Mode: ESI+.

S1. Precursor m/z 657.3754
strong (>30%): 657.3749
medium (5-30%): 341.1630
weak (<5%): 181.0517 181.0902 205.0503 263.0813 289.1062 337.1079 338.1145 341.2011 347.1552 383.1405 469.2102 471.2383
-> Tentative composition C28H58NaO15+. Another ion of the same compound would help confirm this. RT 209 s.

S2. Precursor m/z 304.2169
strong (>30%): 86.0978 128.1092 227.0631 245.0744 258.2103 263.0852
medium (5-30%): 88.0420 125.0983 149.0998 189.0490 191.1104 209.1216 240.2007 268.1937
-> Precursor loses 2 H2O to 268.1937, CH2O2 to 258.2103, CH2O2 + H2O to 240.2007. Fragments with one fitting formula: 86.0978 C5H12N+. Possible markers: 86.0978 (leucine or isoleucine immonium). RT 211 s.

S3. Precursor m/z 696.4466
strong (>30%): 89.0612 [C4H9O2+] 133.0880 177.1149
medium (5-30%): 131.0712 [C6H11O3+] 134.0915 175.0999 221.1424 511.2274 [C18H39O16+] 549.1661 679.4200 680.4227 696.4473 [C30H66NO16+ (precursor)]
weak (<5%): 87.0450 [C4H7O2+] 509.2143
-> Tentative composition C30H66NO16+. This scan alone may not settle the call. RT 212 s.

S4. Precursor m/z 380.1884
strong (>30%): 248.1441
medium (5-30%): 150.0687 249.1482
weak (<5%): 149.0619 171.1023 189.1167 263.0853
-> Precursor loses C5H8O4 to 248.1441. Tentative formulas, best first: C20H27FNO5+ (85% of fragment height). RT 213 s.

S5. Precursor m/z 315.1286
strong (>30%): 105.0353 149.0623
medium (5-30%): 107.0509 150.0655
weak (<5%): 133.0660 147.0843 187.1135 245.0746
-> Tentative formulas, best first: C16H19N4OS+ (94% of fragment height). If right, neutral C16H18N4OS, [M+H]+. RT 215 s.

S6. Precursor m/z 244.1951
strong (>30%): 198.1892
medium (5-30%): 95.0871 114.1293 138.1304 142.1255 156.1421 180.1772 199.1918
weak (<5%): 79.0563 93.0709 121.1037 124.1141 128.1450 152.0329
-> Precursor loses CH2O2 to 198.1892. RT 216 s.

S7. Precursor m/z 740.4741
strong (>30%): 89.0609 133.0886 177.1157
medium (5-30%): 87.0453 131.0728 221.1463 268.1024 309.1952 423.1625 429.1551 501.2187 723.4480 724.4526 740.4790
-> Precursor loses NH3 to 723.4480. Fragments with one fitting formula: 89.0609 C4H9O2+, 87.0453 C4H7O2+. Possible markers: 89.0609 (polyethylene glycol unit). RT 216 s.

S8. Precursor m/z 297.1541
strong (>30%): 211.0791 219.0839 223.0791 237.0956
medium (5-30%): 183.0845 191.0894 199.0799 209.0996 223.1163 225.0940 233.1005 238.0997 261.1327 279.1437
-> Likely metal adduct ion. RT 217 s.

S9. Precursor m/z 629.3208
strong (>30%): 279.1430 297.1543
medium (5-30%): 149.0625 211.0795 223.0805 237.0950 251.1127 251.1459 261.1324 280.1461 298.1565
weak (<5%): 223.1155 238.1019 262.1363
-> Tentative formulas, best first: C28H53O13S+ (100% of fragment height). RT 217 s.

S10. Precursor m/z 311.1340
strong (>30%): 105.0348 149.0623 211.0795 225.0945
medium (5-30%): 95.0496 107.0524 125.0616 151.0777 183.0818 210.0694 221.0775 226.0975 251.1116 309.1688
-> Unassigned. RT 218 s.

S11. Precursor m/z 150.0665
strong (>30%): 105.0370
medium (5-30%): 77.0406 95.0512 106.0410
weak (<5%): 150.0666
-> C7H8N3O+; most likely C7H7N3O as [M+H]+. No structure assigned. Some main peaks are unassigned, so the spectrum may be mixed. RT 222 s.

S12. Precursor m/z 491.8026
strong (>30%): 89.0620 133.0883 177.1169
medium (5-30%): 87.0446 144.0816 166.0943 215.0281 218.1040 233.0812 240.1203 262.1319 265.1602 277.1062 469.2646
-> Fragments with one fitting formula: 144.0816 C10H10N+, 87.0446 C4H7O2+. RT 233 s.

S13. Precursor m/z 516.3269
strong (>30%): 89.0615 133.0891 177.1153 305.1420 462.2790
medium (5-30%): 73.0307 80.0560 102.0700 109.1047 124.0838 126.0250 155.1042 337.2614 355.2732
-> Unknown. RT 237 s.

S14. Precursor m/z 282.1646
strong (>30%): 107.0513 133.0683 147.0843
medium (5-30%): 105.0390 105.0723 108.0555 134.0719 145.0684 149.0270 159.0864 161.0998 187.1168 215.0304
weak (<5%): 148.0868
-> Tentative formulas, best first: C14H24N3OS+ (86% of fragment height). RT 238 s.

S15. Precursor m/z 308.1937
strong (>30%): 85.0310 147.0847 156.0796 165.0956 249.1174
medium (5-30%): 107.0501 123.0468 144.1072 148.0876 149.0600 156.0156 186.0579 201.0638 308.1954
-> Not annotated. RT 239 s.

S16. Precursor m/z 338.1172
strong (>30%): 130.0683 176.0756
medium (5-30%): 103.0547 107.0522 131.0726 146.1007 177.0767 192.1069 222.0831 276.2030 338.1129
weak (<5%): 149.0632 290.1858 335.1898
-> Fragments with one fitting formula: 103.0547 C8H7+. Tentative formulas, best first: C15H20N3O4S+ (75% of fragment height). RT 245 s.

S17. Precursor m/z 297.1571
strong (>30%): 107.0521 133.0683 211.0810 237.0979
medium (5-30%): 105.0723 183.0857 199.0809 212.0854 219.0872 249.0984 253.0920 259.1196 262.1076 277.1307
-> Tentative composition C13H21N4O4+. The call may need more than this one scan. Some main peaks are unassigned, so the spectrum may be mixed. RT 250 s.

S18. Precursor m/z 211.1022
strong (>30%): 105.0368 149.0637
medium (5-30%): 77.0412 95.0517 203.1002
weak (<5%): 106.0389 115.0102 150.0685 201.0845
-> Tentative formulas, best first: C8H19O4S+ (48% of fragment height). RT 253 s.

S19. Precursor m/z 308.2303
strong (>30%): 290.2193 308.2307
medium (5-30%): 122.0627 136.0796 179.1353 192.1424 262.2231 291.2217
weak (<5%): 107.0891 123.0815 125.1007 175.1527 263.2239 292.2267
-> Precursor loses H2O to 290.2193, CH2O2 to 262.2231. RT 255 s.

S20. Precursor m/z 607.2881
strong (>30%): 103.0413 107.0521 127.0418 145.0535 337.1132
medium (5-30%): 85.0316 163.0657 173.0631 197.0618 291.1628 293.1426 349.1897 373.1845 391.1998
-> No confident match or formula. RT 262 s.

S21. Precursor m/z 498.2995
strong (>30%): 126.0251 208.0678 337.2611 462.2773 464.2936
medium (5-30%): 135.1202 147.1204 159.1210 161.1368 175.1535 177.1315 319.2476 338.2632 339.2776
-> Tentative composition C27H45O6S+. What was isolated is the M+1 isotope of that ion. RT 265 s.

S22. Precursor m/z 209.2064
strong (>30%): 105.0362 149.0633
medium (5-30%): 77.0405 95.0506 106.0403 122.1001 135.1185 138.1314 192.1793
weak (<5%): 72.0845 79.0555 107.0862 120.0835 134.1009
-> Not annotated. RT 267 s.

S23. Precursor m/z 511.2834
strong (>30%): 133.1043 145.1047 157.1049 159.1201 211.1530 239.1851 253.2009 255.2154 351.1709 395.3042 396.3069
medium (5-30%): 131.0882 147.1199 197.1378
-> Not annotated. RT 270 s.

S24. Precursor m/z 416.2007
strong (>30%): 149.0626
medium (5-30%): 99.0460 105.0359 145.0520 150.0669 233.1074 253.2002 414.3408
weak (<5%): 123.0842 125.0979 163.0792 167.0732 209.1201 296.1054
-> Tentative formulas, best first: C22H30N3O3S+ (73% of fragment height). RT 270 s.

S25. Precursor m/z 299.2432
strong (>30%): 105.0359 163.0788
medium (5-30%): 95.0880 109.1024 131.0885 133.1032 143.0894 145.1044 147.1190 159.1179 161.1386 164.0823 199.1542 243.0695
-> Fragments with one fitting formula: 109.1024 C8H13+. RT 279 s.

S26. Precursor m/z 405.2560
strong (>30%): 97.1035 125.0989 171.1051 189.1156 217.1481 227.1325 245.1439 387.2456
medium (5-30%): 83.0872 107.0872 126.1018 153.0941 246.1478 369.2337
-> Precursor loses H2O to 387.2456, 2 H2O to 369.2337. RT 281 s.

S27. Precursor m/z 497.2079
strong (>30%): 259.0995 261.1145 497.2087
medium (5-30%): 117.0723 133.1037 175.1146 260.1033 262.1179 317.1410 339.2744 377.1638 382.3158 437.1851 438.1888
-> Precursor loses C2H4O2 to 437.1851, C6H12O6 to 317.1410. RT 287 s.

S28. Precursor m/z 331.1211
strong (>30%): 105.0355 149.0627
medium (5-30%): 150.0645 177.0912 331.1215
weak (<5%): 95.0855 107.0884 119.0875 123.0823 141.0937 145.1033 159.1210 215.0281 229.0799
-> Tentative composition C18H19O6+. This scan alone may not settle the call. Some main peaks are unassigned, so the spectrum may be mixed. RT 288 s.

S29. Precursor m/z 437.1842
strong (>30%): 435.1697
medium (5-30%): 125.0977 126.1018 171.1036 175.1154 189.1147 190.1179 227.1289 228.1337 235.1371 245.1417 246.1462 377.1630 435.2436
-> Precursor loses C2H4O2 to 377.1630. Fragments with one fitting formula: 125.0977 C8H13O+. Tentative formulas, best first: C23H25N4O5+ (83% of fragment height). RT 289 s.

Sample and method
Organism or sample type: Homo sapiens
Acquired on: maXis
Preparation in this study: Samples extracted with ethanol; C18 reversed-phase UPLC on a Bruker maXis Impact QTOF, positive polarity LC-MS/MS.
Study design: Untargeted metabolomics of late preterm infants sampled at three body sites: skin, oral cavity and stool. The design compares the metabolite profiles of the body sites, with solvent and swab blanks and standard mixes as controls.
Method: C18 RP-UPLC maXis Impact positive mode
Clinical group: healthy late preterm infant
Material: feces
MassIVE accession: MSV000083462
